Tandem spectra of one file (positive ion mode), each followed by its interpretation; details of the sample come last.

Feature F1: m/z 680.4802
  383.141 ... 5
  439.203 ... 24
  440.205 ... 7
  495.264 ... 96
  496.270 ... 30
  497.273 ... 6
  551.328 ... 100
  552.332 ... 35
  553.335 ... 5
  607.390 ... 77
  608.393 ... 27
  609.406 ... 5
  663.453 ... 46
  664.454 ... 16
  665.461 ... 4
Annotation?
Likely Tris(2,4-di-tert-butylphenyl)phosphate, CC(C)(C)c1ccc(OP(=O)(Oc2ccc(C(C)(C)C)cc2C(C)(C)C)Oc2ccc(C(C)(C)C)cc2C(C)(C)C)c(C(C)(C)C)c1 (C42H63O4P, [M+NH4]+). Likely class: Organic phosphoric acids and derivatives. (p = 0.80). tR 620 s.
Fragment ions: 663.453: C42H64O4P+ loss of NH3; 609.406: C38H58O4P+ loss of C4H9N; 607.390: C38H56O4P+ loss of C4H11N; 551.328: C34H48O4P+; 495.264: C30H40O4P+; 439.203: C26H32O4P+; 383.141: C22H24O4P+
Candidates for C42H63O4P [M+NH4]+, with the chance of each: 0.80 Tris(2,4-di-tert-butylphenyl)phosphate, CC(C)(C)c1ccc(OP(=O)(Oc2ccc(C(C)(C)C)cc2C(C)(C)C)Oc2ccc(C(C)(C)C)cc2C(C)(C)C)c(C(C)(C)C)c1; 0.20 not listed

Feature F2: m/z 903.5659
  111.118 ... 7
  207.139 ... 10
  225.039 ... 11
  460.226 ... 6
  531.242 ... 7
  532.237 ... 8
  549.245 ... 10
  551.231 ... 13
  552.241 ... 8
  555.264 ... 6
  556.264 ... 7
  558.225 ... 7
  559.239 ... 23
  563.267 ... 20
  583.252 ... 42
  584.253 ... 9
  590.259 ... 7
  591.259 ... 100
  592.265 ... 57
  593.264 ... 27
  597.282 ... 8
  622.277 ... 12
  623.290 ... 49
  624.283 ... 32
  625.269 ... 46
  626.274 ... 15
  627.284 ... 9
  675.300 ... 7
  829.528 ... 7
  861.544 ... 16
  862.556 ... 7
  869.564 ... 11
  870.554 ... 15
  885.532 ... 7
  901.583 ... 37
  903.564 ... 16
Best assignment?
Best ion formula, uncertain: C55H75N4O7+. This spectrum alone may not be enough to confirm it. (p = 0.51). tR 623 s.
Fragment ions: 903.564: precursor; 861.544: C54H73N2O7+ loss of CH2N2; 829.528: C52H69N4O5+ loss of C3H6O2; 627.284: C35H39N4O7+; 624.283: C37H40N2O7+•; 623.290: C38H41NO7+•; 622.277: C38H40NO7+; 597.282: C37H41O7+; 592.265: C37H38NO6+; 591.259: C35H35N4O5+; 583.252: C33H35N4O6+; 563.267: C34H35N4O4+; 555.264: C37H35N2O3+; 552.241: C34H34NO6+; 551.231: C32H31N4O5+; 549.245: C30H35N3O7+•; 531.242: C33H31N4O3+; 460.226: C32H30NO2+; 225.039: C10H9O6+; 207.139: C13H19O2+

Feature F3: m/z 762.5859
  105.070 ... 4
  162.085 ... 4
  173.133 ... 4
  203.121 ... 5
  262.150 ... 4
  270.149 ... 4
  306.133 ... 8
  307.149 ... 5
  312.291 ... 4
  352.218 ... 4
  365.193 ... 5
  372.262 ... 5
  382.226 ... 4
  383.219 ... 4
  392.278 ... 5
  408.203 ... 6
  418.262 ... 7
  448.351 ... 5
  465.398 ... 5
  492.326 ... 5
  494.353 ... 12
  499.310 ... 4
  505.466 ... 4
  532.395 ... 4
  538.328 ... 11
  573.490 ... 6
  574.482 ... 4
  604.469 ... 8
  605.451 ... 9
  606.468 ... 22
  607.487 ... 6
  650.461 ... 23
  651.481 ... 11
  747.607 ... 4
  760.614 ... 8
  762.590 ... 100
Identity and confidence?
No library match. No confident formula. Fragments with one fitting formula: 173.133 C13H17+, 105.070 C8H9+. tR 638 s.

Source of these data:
Source: Acer (maple)
Mass spectrometer: maXis
Method: maXis Q-TOF, C18, positive ESI
Extract: DCM:MeOH 2:1
Material: maple leaves
Project: 3DAtta texana fungus garden
Keywords: Atta texana, Fungus-growing Atta texana
Accession: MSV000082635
